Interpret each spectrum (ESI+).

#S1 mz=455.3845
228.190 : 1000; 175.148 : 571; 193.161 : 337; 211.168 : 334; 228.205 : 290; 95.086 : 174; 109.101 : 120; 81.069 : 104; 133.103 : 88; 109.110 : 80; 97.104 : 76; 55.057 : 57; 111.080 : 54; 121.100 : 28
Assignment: Low-mass fragments fit 109.101 C8H13+, 95.086 C7H11+. Elutes at 5.1 min.

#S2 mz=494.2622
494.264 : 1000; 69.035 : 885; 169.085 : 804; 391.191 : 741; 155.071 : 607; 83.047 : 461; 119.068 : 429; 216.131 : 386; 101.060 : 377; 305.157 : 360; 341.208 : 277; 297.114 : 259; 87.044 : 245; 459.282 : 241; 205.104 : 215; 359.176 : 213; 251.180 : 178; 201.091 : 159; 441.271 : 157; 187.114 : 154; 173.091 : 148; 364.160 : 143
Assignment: Low-mass fragments fit 155.071 C8H11O3+, 101.060 C5H9O2+, 87.044 C4H7O2+. Elutes at 5.1 min.

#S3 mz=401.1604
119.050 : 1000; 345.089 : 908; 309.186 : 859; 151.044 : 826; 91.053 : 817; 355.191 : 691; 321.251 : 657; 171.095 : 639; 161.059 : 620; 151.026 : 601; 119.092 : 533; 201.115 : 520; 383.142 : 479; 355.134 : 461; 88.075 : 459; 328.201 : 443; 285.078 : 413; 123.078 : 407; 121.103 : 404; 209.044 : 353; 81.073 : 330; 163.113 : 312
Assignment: Ion formula probably C22H25O7+. A better scan would help confirm this. Elutes at 5.0 min.

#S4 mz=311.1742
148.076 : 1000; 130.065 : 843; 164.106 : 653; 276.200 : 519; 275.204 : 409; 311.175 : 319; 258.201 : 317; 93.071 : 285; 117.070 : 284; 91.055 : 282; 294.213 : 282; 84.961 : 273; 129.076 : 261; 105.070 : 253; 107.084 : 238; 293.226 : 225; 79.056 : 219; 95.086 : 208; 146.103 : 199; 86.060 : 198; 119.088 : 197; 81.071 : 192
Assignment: Ion formula probably C19H23N2O2+. Elutes at 5.1 min.

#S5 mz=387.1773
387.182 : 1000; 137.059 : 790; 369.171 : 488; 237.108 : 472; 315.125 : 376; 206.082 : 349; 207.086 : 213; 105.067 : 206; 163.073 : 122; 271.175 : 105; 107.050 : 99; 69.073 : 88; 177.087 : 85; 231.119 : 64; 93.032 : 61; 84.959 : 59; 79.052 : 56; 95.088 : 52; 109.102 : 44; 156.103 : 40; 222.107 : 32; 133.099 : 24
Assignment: Ion C22H27O6+, likely [M+H]+ of C22H26O6; structure open. A better scan would help confirm this. Estimated probability 0.76. Elutes at 5.1 min.
Assigned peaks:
  m/z 387.182 C22H27O6+ precursor
  m/z 369.171 C22H25O5+ loss of H2O
  m/z 315.125 C18H19O5+ loss of C4H8O
  m/z 207.086 C8H15O6+ loss of C14H12
  m/z 137.059 C8H9O2+
  m/z 109.102 C8H13+
  m/z 107.050 C7H7O+

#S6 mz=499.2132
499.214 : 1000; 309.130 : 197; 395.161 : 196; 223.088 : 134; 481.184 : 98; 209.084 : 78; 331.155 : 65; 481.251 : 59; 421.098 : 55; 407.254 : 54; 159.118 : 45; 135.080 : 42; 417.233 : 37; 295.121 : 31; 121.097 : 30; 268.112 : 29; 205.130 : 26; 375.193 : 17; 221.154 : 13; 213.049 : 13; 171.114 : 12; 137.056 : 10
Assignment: Ion formula probably C22H36NaO11+. Another ion of the same compound would help confirm this. Elutes at 5.1 min.

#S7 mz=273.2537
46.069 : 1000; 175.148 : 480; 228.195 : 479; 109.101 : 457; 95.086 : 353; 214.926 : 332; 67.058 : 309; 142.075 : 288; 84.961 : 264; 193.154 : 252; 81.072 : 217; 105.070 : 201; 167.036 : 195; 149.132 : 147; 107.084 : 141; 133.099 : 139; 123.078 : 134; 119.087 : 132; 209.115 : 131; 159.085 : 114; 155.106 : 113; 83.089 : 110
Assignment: Mass differences fit C2H7N to 228.195. Low-mass fragments fit 109.101 C8H13+. Elutes at 5.1 min.

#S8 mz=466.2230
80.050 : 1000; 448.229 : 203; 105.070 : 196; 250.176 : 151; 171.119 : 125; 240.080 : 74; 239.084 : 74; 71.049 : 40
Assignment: Low-mass fragments fit 105.070 C8H9+, 80.050 C5H6N+. Elutes at 5.2 min.

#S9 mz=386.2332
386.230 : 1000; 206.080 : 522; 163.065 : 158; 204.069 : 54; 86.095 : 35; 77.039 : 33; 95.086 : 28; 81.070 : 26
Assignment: Low-mass fragments fit 95.086 C7H11+, 77.039 C6H5+. Elutes at 5.1 min.

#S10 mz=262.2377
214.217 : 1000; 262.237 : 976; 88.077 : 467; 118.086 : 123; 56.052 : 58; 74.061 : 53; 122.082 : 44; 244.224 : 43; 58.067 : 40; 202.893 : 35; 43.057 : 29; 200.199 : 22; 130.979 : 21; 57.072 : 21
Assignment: Tentatively N,N-bis(2-hydroxyethyl)decan-1-amine oxide, CCCCCCCCCC[N+]([O-])(CCO)CCO or a related isomer (C14H31NO3, [M+H]+). Estimated probability 0.63. Elutes at 5.0 min.
Assigned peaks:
  m/z 262.237 C14H32NO3+ precursor
  m/z 214.217 C13H28NO+ loss of CH4O2
  m/z 122.082 C4H12NO3+ loss of C10H20
  m/z 118.086 C5H12NO2+ loss of C9H20O
  m/z 88.077 C4H10NO+ loss of C10H22O2
  m/z 74.061 C3H8NO+ loss of C11H24O2
Possible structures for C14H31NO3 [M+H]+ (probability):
  N,N-bis(2-hydroxyethyl)decan-1-amine oxide, CCCCCCCCCC[N+]([O-])(CCO)CCO (63%)
  not listed (37%)

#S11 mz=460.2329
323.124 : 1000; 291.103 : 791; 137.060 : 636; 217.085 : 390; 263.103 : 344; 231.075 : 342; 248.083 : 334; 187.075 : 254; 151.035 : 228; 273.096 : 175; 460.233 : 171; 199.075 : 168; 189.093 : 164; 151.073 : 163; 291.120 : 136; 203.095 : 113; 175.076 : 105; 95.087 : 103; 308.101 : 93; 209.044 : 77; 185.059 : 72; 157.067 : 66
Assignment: Ion formula C25H34NO7+; adduct and structure open. Elutes at 5.1 min.

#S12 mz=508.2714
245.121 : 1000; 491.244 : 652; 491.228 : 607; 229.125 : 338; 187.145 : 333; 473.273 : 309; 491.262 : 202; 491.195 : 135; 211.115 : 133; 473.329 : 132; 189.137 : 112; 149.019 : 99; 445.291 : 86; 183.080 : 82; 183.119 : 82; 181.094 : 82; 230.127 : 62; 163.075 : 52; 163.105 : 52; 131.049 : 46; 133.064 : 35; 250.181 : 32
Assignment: Ion formula probably C30H38NO6+. A better scan would help confirm this. Elutes at 5.2 min.

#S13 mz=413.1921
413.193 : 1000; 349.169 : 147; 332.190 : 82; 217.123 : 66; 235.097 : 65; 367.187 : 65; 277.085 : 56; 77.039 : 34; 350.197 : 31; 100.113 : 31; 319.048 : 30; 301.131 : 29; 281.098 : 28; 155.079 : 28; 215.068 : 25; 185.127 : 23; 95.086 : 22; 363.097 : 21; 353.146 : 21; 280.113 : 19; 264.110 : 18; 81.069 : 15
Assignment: Ion formula probably C22H30NaO6+. Another ion of the same compound would help confirm this. Elutes at 5.0 min.

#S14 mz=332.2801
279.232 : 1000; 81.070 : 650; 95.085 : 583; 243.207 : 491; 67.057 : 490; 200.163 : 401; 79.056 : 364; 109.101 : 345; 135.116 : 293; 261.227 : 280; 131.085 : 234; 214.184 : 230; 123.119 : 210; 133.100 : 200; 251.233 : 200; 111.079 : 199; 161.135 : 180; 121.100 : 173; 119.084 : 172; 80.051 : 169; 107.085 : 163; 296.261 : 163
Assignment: Ion formula C18H38NO4+; adduct and structure open. A better scan would help confirm this. Elutes at 5.2 min.

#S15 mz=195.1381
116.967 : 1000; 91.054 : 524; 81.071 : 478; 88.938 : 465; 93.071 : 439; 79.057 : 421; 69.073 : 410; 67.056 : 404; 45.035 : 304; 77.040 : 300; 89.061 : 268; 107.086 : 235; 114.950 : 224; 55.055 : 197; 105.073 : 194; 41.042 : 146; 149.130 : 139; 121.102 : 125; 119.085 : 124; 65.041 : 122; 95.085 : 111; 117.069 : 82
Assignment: Ion C12H19O2+, likely [M+H]+ of C12H18O2; structure open. Some main peaks are unassigned, so the spectrum may be mixed. Elutes at 5.1 min.

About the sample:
Mass spectrometer: TripleTOF 5600
Method: positive mode, TripleTOF 5600
Run type: pooled QC
Study: Nitrogen deposition soil samples
MassIVE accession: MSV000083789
